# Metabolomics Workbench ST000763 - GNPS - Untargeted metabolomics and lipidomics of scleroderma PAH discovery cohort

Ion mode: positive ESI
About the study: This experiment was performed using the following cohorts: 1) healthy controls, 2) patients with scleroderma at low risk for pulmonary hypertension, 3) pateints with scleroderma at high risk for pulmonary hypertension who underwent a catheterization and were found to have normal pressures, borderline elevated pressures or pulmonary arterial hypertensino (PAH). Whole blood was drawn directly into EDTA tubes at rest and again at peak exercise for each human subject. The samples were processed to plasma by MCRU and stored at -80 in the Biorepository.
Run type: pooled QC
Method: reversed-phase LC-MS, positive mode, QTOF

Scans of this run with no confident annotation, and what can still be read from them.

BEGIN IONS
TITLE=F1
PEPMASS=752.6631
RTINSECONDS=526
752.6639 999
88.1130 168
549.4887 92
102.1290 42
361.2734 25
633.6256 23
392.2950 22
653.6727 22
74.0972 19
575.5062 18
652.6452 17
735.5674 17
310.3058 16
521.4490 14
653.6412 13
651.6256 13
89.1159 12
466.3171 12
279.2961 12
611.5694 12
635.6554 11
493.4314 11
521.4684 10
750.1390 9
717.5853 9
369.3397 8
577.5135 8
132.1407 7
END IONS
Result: Small ions: 88.1130 C5H14N+, 74.0972 C4H12N+. Formula: undetermined. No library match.

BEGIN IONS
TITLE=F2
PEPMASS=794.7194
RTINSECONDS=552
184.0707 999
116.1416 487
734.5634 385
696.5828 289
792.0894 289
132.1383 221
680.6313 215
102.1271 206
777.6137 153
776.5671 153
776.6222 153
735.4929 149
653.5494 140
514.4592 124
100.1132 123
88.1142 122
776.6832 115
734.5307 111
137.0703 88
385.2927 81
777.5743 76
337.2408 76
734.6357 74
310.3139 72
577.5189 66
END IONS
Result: Small ions: 132.1383 C7H18NO+, 102.1271 C6H16N+. Formula: undetermined. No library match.

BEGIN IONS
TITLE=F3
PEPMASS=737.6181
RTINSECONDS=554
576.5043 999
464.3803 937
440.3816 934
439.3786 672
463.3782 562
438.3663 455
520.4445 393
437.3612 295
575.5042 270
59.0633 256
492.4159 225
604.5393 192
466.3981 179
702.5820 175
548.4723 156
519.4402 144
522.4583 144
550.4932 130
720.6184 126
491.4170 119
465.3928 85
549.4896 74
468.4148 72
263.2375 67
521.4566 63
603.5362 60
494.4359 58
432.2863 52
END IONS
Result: Ion formula C47H81N2O4+; adduct and structure open. Another ion of the same compound would help confirm this.

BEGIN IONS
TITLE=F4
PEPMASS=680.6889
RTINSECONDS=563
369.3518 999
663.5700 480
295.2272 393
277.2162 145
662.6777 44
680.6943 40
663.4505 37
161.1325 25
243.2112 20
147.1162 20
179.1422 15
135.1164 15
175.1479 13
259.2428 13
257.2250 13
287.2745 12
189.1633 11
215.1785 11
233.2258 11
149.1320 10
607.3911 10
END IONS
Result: Ion formula C44H90NO3+; adduct and structure open.

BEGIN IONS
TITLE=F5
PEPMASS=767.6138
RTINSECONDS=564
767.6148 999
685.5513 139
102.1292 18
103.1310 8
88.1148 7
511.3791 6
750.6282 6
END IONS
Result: Ion formula probably C47H84NaO6+.
Peaks:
m/z 767.6148 C47H84NaO6+ (precursor)
m/z 511.3791 C31H52NaO4+

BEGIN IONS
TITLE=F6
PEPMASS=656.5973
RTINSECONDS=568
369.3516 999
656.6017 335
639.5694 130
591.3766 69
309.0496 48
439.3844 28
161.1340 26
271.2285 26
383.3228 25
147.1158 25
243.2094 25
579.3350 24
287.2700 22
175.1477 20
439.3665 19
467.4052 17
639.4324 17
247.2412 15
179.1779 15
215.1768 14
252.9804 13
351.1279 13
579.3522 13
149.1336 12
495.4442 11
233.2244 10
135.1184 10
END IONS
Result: Ranked ion formulas (unconfirmed): C43H78NO3+ 0.90. Under C43H78NO3+: fragment formulas: 639.5694 C43H75O3+, 369.3516 C27H45+. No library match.

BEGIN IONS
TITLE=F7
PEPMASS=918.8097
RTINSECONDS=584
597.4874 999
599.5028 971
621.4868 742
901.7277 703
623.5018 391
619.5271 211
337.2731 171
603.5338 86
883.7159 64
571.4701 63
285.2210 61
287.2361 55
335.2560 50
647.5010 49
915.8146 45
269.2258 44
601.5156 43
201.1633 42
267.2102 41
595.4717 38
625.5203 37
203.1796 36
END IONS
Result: Ion formula probably C57H108NO7+.

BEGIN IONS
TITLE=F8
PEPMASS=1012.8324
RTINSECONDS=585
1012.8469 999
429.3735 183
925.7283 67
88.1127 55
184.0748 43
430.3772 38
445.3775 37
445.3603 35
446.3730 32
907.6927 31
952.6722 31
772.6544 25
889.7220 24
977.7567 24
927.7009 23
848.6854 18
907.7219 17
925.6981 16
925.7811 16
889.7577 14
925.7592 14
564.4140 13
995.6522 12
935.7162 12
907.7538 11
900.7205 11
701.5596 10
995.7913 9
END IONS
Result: Ion formula probably C66H110NO6+. Confidence 0.54.
Peaks:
m/z 925.7283 C61H97O6+
m/z 907.7538 C62H99O4+
m/z 772.6544 C49H88O6+•
m/z 429.3735 C29H49O2+
m/z 88.1127 C5H14N+
